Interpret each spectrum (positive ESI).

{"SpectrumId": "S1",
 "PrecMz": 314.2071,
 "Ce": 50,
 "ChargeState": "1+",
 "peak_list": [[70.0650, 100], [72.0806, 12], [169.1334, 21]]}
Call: Tentatively Pro-Val-Val, CC(C)C(NC(=O)C(NC(=O)C1CCCN1)C(C)C)C(=O)O or a related isomer (C15H27N3O4, [M+H]+). Estimated probability 0.67. It comes off at 248 s.
Structure candidates for C15H27N3O4 [M+H]+, most likely first: Pro-Val-Val, CC(C)C(NC(=O)C(NC(=O)C1CCCN1)C(C)C)C(=O)O (67%); something else (33%)

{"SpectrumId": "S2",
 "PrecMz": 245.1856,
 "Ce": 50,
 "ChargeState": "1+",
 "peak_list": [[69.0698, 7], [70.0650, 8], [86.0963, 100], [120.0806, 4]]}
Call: Tentatively H-Leu-Ile-OH, CCC(C)C(NC(=O)C(N)CC(C)C)C(=O)O or a related isomer (C12H24N2O3, [M+H]+). Estimated probability 0.58. It comes off at 248 s.

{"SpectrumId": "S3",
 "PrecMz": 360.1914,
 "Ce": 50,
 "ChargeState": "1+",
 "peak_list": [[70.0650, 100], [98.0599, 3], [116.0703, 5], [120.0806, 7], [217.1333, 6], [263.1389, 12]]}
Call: Likely Pro-Pro-Phe, O=C(O)C(Cc1ccccc1)NC(=O)C1CCCN1C(=O)C1CCCN1 or a close isomer (C19H25N3O4, [M+H]+). Estimated probability 0.73. It comes off at 248 s.
Structure candidates for C19H25N3O4 [M+H]+, most likely first: Pro-Pro-Phe, O=C(O)C(Cc1ccccc1)NC(=O)C1CCCN1C(=O)C1CCCN1 (73%); something else (27%)

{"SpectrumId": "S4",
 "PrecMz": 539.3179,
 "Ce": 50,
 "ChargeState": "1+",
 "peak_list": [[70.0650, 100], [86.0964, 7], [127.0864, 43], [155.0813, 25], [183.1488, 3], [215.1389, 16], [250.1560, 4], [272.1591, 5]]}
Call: Tentatively CCC(C)C(NC(=O)C1CCCN1C(=O)CN)C(=O)NCC(=O)N1CCCC1C(=O)NC(C(=O)O)C(C)C or a related isomer (C25H42N6O7, [M+H]+). Estimated probability 0.52. It comes off at 248 s.
Structure candidates for C25H42N6O7 [M+H]+, most likely first: CCC(C)C(NC(=O)C1CCCN1C(=O)CN)C(=O)NCC(=O)N1CCCC1C(=O)NC(C(=O)O)C(C)C (24%); CC(C)CC(NC(=O)C1CCCN1C(=O)CN)C(=O)NCC(=O)N1CCCC1C(=O)NC(C(=O)O)C(C)C (in silico) (5%); something else (71%)

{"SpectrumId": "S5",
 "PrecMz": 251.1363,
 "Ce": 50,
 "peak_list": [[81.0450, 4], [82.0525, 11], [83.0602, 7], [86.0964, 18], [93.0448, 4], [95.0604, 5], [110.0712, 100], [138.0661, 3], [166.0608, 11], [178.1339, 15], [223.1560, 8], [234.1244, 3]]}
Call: Composition C11H20N2NaO3+; not identified further. This ion alone may not settle the call. The spectrum may be mixed. It comes off at 249 s.

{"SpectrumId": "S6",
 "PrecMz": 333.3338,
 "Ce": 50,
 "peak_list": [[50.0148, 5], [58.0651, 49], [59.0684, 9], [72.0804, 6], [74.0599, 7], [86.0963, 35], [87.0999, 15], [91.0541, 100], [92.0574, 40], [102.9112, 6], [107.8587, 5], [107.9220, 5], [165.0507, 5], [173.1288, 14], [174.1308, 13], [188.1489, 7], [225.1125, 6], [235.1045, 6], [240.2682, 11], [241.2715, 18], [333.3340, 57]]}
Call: Likely Benzyl-dimethyl-tetradecylammonium, CCCCCCCCCCCCCC[N+](C)(C)Cc1ccccc1 or a close isomer (C23H42N, [M]+). What was isolated is the M+1 isotope of that ion. Estimated probability 0.73. The spectrum may be mixed. It comes off at 247 s.

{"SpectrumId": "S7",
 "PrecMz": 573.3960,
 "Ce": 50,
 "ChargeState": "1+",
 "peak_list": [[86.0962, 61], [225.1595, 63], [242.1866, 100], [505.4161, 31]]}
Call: Best ion formula, uncertain: C27H53N6O7+. Estimated probability 0.61. It comes off at 248 s.

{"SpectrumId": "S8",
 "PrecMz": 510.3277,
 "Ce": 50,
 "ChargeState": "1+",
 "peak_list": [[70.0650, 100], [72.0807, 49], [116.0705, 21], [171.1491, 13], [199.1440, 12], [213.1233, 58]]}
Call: Tentatively CC(C)C(N)C(=O)NC(C(=O)NC(C(=O)N1CCCC1C(=O)N1CCCC1C(=O)O)C(C)C)C(C)C or a related isomer (C25H43N5O6, [M+H]+). Estimated probability 0.53. It comes off at 248 s.
Structure candidates for C25H43N5O6 [M+H]+, most likely first: CC(C)C(N)C(=O)NC(C(=O)NC(C(=O)N1CCCC1C(=O)N1CCCC1C(=O)O)C(C)C)C(C)C (47%); something else (53%)

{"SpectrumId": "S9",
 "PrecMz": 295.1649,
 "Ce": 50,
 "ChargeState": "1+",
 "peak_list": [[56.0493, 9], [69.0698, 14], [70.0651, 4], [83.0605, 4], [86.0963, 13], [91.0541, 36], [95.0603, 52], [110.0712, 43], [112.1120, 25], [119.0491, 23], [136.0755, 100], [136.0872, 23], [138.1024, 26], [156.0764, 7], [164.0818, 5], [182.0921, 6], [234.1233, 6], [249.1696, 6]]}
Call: Tentatively H-Tyr-Ile-OH, CCC(C)C(NC(=O)C(N)Cc1ccc(O)cc1)C(=O)O or a related isomer (C15H22N2O4, [M+H]+). Estimated probability 0.60. It comes off at 247 s.
Structure candidates for C15H22N2O4 [M+H]+, most likely first: H-Tyr-Ile-OH, CCC(C)C(NC(=O)C(N)Cc1ccc(O)cc1)C(=O)O (25%); H-Tyr-Leu-OH, CC(C)CC(NC(=O)C(N)Cc1ccc(O)cc1)C(=O)O (7%); something else (68%)

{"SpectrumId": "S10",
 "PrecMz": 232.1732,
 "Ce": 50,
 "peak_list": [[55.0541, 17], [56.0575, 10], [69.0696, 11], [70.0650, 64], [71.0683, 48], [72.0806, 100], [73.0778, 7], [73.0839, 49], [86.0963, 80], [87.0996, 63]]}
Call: Tentatively ValylIsoleucine, CCC(C)C(NC(=O)C(N)C(C)C)C(=O)O or a related isomer (C11H22N2O3, [M+H]+). Class: Carboxylic acids and derivatives. What was isolated is the M+1 isotope of that ion. Estimated probability 0.51. It comes off at 249 s.

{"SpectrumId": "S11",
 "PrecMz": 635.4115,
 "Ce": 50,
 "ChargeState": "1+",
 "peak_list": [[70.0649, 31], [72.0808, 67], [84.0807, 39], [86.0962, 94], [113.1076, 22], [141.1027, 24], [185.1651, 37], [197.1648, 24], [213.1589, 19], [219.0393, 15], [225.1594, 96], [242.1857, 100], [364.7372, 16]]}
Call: Best ion formula, uncertain: C32H55N6O7+. Estimated probability 0.56. It comes off at 247 s.

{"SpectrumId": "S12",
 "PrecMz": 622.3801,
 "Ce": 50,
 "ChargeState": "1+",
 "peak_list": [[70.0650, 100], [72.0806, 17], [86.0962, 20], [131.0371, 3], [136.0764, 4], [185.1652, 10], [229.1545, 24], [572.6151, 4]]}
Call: Small ions: 86.0962 C5H12N+, 72.0806 C4H10N+, 70.0650 C4H8N+. It comes off at 248 s.

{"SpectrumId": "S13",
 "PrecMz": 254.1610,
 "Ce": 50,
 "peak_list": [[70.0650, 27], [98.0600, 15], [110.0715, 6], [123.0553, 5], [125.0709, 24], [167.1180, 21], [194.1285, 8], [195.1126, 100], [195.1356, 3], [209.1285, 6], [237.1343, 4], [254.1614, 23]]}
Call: Tentatively Verpacamide A, NC(N)=NCCCC1NC(=O)C2CCCN2C1=O or a related isomer (C11H19N5O2, [M+H]+). Class: Carboxylic acids and derivatives. Estimated probability 0.58. It comes off at 247 s.
Structure candidates for C11H19N5O2 [M+H]+, most likely first: Verpacamide A, NC(N)=NCCCC1NC(=O)C2CCCN2C1=O (58%); something else (42%)

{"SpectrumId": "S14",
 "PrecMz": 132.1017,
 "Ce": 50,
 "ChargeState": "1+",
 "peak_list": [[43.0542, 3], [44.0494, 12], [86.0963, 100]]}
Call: Precursor loses CH2O2 to 86.0963. Likely Leucine, CC(C)CC(N)C(=O)O or a close isomer (C6H13NO2, [M+H]+). Class: Carboxylic acids and derivatives. Estimated probability 0.83. It comes off at 247 s.
Structure candidates for C6H13NO2 [M+H]+, most likely first: Leucine, CC(C)CC(N)C(=O)O (83%); something else (17%)

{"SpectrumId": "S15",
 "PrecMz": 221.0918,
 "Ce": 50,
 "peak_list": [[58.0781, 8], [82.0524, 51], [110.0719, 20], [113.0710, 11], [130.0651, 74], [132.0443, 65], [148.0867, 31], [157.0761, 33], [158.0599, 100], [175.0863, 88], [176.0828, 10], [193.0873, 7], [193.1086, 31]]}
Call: Precursor loses CH2O2 to 175.0863, CH2O2 + H2O to 157.0761. Tentatively Oxindolylalanine, NC(CC1C(=O)Nc2ccccc21)C(=O)O (C11H12N2O3, [M+H]+). Estimated probability 0.58. It comes off at 248 s.
Structure candidates for C11H12N2O3 [M+H]+, most likely first: Oxindolylalanine, NC(CC1C(=O)Nc2ccccc21)C(=O)O (58%); O=C(O)C1CC2c3ccccc3NOC2N1 (6%); O=C(O)C1CC2(O)c3ccccc3NC2N1 (5%); something else (31%)

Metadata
Organism: Escherichia coli
Acquired on: Thermo Orbitrap Exploris 240
Material: culture supernatant
Dose: 4x MIC
Strain: clinical isolate
Time: 2 h
Study: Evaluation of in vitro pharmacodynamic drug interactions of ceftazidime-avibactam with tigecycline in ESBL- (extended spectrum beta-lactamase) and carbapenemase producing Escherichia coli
